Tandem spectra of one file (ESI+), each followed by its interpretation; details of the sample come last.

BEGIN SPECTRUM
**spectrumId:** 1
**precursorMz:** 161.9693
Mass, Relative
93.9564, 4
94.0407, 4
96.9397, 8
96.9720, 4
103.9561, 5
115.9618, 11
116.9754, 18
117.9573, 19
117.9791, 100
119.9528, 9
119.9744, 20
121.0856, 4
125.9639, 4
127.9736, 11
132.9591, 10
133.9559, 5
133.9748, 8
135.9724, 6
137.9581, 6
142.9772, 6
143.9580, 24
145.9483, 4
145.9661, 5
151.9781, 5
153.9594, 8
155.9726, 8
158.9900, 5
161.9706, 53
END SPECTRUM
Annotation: Likely inorganic or metal-containing ion. (p = 0.80). Retention time: 879 s.

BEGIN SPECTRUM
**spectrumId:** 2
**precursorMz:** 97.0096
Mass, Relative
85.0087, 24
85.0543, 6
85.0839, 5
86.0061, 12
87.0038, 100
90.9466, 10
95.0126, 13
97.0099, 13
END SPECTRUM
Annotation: Best ion formula, uncertain: C2H3F2O2+. A better scan would help confirm this. Some main peaks are unassigned, so the spectrum may be mixed. Retention time: 881 s.

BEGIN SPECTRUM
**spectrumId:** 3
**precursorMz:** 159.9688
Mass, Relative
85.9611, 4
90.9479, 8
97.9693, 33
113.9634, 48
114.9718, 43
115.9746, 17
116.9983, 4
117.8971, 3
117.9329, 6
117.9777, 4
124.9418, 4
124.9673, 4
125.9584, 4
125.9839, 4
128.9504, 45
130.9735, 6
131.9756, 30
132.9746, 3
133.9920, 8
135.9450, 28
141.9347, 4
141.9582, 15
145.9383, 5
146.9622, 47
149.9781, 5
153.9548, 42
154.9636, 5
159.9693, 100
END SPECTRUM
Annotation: Likely inorganic or metal-containing ion. (p = 0.80). Retention time: 886 s.

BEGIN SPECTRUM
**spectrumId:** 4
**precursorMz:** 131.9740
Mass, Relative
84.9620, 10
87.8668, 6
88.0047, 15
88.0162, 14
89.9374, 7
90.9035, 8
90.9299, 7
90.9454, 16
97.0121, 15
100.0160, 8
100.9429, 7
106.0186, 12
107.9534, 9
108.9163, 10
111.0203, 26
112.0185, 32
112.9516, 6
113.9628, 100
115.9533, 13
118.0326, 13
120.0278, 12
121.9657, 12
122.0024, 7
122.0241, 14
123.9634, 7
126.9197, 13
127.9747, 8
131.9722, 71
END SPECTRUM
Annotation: Reads as iron adduct ion (FeC2H6NO2+). A better scan would help confirm this. (p = 0.92). Retention time: 883 s.

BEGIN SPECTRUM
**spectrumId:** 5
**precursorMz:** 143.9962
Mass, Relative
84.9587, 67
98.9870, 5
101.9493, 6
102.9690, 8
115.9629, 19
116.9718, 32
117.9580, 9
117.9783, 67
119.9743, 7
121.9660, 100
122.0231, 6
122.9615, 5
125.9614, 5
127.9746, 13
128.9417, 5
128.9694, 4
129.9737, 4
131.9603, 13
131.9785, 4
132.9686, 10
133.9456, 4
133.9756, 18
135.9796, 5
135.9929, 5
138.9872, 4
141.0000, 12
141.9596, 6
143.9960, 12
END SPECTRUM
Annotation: Likely inorganic or metal-containing ion. (p = 0.80). Retention time: 882 s.

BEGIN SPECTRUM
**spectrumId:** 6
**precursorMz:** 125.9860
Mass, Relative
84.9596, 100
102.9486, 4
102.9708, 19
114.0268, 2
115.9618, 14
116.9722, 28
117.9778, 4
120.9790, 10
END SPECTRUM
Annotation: Likely inorganic or metal-containing ion. (p = 0.80). Retention time: 883 s.

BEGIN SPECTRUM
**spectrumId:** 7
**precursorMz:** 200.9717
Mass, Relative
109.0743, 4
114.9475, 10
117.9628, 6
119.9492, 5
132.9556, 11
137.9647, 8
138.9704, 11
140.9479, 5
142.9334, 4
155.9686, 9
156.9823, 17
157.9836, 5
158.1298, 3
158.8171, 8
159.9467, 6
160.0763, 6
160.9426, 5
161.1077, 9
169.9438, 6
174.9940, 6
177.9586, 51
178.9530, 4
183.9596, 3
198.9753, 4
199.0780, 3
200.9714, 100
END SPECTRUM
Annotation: Likely inorganic or metal-containing ion. A better scan would help confirm this. (p = 0.78). Retention time: 877 s.

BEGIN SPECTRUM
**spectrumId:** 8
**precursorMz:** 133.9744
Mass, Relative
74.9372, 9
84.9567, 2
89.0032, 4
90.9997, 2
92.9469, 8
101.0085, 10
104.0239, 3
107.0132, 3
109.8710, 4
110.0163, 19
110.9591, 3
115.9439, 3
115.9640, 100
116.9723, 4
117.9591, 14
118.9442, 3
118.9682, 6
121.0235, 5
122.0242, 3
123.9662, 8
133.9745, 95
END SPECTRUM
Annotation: Likely inorganic or metal-containing ion. (p = 0.80). Retention time: 879 s.

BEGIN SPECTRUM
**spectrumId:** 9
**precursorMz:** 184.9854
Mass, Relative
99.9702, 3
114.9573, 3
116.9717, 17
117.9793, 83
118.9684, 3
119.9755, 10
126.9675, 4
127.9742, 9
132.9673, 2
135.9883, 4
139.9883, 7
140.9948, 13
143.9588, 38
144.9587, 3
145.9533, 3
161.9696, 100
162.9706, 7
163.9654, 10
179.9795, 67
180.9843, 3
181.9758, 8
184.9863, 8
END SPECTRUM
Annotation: Likely inorganic or metal-containing ion. (p = 0.80). Retention time: 879 s.

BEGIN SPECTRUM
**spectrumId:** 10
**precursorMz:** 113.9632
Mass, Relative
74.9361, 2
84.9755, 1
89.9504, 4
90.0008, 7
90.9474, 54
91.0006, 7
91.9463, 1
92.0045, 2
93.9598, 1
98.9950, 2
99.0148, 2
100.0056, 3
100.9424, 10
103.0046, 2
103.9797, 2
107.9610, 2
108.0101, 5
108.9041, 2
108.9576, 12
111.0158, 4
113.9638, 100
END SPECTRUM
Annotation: Likely inorganic or metal-containing ion. (p = 0.80). Retention time: 882 s.

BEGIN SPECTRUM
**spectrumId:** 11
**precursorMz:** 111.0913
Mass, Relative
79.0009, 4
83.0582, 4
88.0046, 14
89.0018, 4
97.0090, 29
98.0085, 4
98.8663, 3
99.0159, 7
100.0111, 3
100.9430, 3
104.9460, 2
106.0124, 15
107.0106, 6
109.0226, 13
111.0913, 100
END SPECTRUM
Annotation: Best ion formula, uncertain: C6H11N2+. A better scan would help confirm this. Retention time: 876 s.

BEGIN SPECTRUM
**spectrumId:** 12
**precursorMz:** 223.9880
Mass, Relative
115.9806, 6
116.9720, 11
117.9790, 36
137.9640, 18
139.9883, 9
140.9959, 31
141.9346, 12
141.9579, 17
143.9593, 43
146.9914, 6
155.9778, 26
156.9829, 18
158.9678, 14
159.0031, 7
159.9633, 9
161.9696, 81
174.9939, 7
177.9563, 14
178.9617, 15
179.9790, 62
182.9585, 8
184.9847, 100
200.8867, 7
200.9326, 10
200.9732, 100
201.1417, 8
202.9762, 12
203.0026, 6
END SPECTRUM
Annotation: Likely inorganic or metal-containing ion. (p = 0.80). Retention time: 878 s.

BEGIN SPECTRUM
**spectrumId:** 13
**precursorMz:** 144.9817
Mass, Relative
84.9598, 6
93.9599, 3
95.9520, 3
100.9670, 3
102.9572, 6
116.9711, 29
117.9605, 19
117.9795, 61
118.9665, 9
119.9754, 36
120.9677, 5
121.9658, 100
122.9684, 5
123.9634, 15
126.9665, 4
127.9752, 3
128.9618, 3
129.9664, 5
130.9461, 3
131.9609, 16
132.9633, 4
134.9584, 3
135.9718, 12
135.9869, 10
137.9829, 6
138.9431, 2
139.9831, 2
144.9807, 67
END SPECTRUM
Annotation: Likely inorganic or metal-containing ion. (p = 0.80). Retention time: 880 s.

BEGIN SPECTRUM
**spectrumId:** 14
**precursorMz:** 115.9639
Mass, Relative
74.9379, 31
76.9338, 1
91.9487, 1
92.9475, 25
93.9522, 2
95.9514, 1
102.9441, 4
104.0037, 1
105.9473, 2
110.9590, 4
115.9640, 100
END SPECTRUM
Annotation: Likely inorganic or metal-containing ion. (p = 0.80). Retention time: 879 s.

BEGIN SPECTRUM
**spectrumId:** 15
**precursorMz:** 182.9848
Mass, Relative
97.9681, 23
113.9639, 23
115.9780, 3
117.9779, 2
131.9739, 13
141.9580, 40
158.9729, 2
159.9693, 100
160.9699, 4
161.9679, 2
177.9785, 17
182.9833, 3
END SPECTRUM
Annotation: Likely inorganic or metal-containing ion. (p = 0.80). Retention time: 886 s.

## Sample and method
Sample origin: Citrus sinensis
Mass spectrometer: maXis 4G
Study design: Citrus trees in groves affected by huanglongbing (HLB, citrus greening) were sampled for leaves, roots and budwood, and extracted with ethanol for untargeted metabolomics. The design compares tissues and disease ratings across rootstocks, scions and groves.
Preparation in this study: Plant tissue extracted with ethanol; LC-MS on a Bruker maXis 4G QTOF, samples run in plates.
Strain: Ruby Red
Genotype: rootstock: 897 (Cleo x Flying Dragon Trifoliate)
Material: Roots
Health: Non-Survivor
Hlb disease rating: 1
Study: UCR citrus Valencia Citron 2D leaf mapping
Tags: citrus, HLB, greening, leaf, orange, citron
